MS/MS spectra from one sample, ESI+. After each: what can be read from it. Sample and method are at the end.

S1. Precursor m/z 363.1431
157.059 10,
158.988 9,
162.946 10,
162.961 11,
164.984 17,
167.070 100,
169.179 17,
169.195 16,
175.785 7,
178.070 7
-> Best ion formula, uncertain: C19H23O7+. (p = 0.62). tR 5.6 min.

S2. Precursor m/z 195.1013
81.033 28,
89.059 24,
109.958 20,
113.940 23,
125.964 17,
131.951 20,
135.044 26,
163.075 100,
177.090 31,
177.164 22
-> Precursor loses H2O to 177.090, CH4O to 163.075. C11H15O3+; most likely C11H14O3 as [M+H]+. No structure assigned. (p = 0.89). tR 5.7 min.

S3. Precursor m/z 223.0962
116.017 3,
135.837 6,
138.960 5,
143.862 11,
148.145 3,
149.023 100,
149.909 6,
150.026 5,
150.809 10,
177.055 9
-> Main product ions: 177.055 C10H9O3+, 149.023 C8H5O3+. [M+H]+ of C12H14O4; probably Diethyl phthalate, CCOC(=O)c1ccccc1C(=O)OCC or a near isomer. (p = 0.80). tR 5.4 min.
Structure candidates for C12H14O4 [M+H]+, most likely first: Diethyl phthalate, CCOC(=O)c1ccccc1C(=O)OCC (0.36); 3,3-diethoxy-2-benzofuran-1-one, CCOC1(OCC)OC(=O)c2ccccc21 (0.06); ethyl 2-hydroxy-3-propanoylbenzoate, CCOC(=O)c1cccc(C(=O)CC)c1O (0.04); something else (0.54)

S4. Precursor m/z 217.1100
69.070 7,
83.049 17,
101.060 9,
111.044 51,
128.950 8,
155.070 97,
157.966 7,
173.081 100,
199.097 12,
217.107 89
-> Small ions: 69.070 C5H9+. tR 5.7 min.

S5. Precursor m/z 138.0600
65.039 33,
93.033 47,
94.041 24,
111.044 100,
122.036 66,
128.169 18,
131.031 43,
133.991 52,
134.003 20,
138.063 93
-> Unknown. tR 5.6 min.

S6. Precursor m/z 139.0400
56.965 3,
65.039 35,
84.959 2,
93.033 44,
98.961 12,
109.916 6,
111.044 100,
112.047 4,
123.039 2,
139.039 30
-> Precursor loses C2H2O3 to 65.039. Small ions: 65.039 C5H5+. tR 5.5 min.

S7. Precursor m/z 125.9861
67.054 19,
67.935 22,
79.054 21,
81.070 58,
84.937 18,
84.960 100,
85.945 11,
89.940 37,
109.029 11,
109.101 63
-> Unassigned. tR 5.5 min.

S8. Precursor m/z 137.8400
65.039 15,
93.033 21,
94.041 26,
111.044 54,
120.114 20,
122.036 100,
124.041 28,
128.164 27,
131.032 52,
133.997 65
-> No confident match or formula. tR 5.6 min.

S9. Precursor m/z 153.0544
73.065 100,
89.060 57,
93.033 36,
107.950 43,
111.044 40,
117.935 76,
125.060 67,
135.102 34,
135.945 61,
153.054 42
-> Precursor loses CO to 125.060, C2H2O to 111.044, C2H4O2 to 93.033. Fragment formulas: 125.060 C7H9O2+, 111.044 C6H7O2+. Composition C8H9O3+; not identified further. tR 5.8 min.

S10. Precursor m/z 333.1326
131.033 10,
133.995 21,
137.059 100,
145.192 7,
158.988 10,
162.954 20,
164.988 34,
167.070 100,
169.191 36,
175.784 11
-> Composition C18H21O6+; not identified further. This scan alone may not settle the call. (p = 0.98). tR 5.8 min.

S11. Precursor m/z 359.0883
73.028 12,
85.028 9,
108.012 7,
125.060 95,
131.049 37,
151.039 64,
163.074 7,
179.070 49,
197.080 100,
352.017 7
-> Small ions: 85.028 C4H5O2+, 73.028 C3H5O2+. Ranked ion formulas (unconfirmed): C12H20N2NaO7S+ 0.35; C17H15N2O7+ 0.12. tR 5.7 min.

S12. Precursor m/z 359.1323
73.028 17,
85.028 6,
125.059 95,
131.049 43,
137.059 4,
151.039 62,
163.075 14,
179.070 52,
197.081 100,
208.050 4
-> Precursor loses C6H10O5 to 197.081, C6H12O6 to 179.070. Fragment formulas: 197.081 C10H13O4+, 125.059 C7H9O2+. [M+H]+ of C16H22O9; a weak lead is COc1cc(C(=O)CCOC2OC(CO)C(O)C(O)C2O)ccc1O or something close to it. (p = 0.52). tR 5.5 min.
Structure candidates for C16H22O9 [M+H]+, most likely first: COc1cc(C(=O)CCOC2OC(CO)C(O)C(O)C2O)ccc1O (0.18); something else (0.82)

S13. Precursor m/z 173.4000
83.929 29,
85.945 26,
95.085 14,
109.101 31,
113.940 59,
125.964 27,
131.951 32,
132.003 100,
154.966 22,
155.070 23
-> Unassigned. tR 5.3 min.

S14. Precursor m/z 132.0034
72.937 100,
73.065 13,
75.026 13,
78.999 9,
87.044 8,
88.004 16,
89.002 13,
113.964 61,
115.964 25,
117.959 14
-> No annotation. tR 5.6 min.

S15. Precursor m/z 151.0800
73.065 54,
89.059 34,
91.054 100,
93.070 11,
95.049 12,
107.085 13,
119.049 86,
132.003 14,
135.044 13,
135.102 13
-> Small ions: 89.059 C4H9O2+. Often a marker: 89.059 (polyethylene glycol unit); isomers are possible. tR 5.5 min.

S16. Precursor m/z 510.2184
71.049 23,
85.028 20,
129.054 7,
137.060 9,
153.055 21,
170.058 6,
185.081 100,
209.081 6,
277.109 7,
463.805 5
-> [M+NH4]+ of C21H32O13; a weak lead is COc1cc(OC2OC(CO)C(O)C(O)C2OC2OC(C)C(O)C(O)C2O)cc(OC)c1OC or something close to it. (p = 0.52). tR 5.5 min.

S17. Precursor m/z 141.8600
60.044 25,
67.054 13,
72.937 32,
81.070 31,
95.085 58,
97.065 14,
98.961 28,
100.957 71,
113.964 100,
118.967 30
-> No confident match or formula. tR 5.6 min.

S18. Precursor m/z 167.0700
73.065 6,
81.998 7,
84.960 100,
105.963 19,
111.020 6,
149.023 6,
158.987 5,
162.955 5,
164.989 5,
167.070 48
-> C9H11O3+; most likely C9H10O3 as [M+H]+. No structure assigned. Much of the strong signal is not assigned to this ion. tR 5.4 min.

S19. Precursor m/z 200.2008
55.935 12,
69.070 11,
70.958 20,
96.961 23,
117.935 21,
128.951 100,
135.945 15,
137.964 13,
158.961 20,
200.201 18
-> Best ion formula, uncertain: C12H26NO+. The call may need more than this one scan. Much of the strong signal is not assigned to this ion. tR 5.3 min.

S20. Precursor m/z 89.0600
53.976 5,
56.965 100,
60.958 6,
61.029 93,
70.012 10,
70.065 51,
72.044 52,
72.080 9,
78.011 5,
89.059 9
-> Precursor loses C2H4 to 61.029. Small ions: 61.029 C2H5O2+. tR 5.6 min.

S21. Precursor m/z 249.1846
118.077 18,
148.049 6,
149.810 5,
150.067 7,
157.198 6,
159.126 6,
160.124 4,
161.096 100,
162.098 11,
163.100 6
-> C16H25O2+; most likely C16H24O2 as [M+H]+. No structure assigned. This scan alone may not settle the call. (p = 0.84). tR 5.3 min.

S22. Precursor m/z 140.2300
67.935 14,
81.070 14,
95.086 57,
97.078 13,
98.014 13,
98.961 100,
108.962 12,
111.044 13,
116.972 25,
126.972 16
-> No confident match or formula. tR 5.7 min.

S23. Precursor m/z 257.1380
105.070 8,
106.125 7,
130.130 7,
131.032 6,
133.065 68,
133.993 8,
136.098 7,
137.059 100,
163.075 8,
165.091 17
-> [M+H]+ of C13H20O5; best candidate, uncertain: 2-[4-(3-Hydroxypropyl)-2-methoxyphenoxy]-1,3-propanediol, COc1cc(CCCO)ccc1OC(CO)CO. (p = 0.63). tR 5.7 min.
Structure candidates for C13H20O5 [M+H]+, most likely first: 2-[4-(3-Hydroxypropyl)-2-methoxyphenoxy]-1,3-propanediol, COc1cc(CCCO)ccc1OC(CO)CO (0.63); something else (0.37)

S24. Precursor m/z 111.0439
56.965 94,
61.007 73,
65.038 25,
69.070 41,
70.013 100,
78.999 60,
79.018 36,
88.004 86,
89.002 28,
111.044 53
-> Precursor loses CH4O to 79.018, CH2O2 to 65.038. Composition C6H7O2+; not identified further. May be an in-source fragment. Much of the strong signal is not assigned to this ion. tR 5.5 min.

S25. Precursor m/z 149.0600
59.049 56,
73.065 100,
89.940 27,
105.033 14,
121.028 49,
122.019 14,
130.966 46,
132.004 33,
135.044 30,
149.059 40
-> Precursor loses C2H4 to 121.028. Main product ions: 135.044 C8H7O2+, 121.028 C7H5O2+, 105.033 C7H5O+. Composition C9H9O2+; not identified further. tR 5.8 min.

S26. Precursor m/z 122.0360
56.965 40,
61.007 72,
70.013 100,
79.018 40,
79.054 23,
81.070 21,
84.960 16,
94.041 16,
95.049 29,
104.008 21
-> Precursor loses CO to 94.041. Small ions: 79.018 C5H3O+. tR 5.4 min.

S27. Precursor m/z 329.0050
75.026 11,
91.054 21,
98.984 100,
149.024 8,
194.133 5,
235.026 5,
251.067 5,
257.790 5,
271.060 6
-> Ranked ion formulas (unconfirmed): C12H10O9P+ 0.71. Under C12H10O9P+: peaks explained: 98.984 H4O4P+, 91.054 C7H7+. tR 5.4 min.

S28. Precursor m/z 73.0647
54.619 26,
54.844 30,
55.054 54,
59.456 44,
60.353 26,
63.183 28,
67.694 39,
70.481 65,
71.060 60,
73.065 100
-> Precursor loses H2O to 55.054. C4H9O+; most likely C4H8O as [M+H]+. No structure assigned. tR 5.4 min.

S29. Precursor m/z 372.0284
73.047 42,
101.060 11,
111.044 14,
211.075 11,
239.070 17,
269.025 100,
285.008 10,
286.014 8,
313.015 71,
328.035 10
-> Likely siloxane background ion. (p = 0.95). tR 5.7 min.

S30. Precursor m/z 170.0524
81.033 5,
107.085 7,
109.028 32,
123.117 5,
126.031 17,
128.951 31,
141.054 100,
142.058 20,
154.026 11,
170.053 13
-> C8H9O4+; most likely C8H8O4 as [M+H]+. No structure assigned. What was isolated is the M+1 isotope of that ion. (p = 0.93). tR 5.8 min.

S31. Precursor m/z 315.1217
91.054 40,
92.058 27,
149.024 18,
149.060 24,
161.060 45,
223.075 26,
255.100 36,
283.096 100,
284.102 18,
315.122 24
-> Precursor loses CH4O to 283.096, C2H4O2 to 255.100. Fragments: 283.096 C17H15O4+, 255.100 C16H15O3+, 223.075 C15H11O2+, 161.060 C10H9O2+, 149.060 C9H9O2+, 91.054 C7H7+. C18H19O5+; most likely C18H18O5 as [M+H]+. No structure assigned. (p = 0.74). tR 5.9 min.

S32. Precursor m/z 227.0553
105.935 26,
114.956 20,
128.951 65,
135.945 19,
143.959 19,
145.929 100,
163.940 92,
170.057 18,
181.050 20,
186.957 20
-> Precursor loses CH2O2 to 181.050. C10H11O6+; most likely C10H10O6 as [M+H]+. No structure assigned. Much of the strong signal is not assigned to this ion. tR 5.6 min.

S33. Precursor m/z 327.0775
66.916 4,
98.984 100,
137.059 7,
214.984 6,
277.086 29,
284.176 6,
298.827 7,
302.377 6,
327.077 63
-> Ranked ion formulas (unconfirmed): C18H16O4P+ 0.75; C19H16ClO3+ 0.10. Top candidate: [M+H]+ of C18H15O4P. tR 5.8 min.

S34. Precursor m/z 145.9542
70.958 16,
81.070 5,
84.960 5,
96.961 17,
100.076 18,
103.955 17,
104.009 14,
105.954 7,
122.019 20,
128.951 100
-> Likely inorganic or metal-containing ion. (p = 0.80). tR 5.3 min.

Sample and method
The study covers: Bacteria, Fungi
Acquired on: Q Exactive Plus
Material: wood shavings extract
Method: reverse phase LC-MS/MS, Q Exactive Plus
Extract: 50% methanol soak
Dataset: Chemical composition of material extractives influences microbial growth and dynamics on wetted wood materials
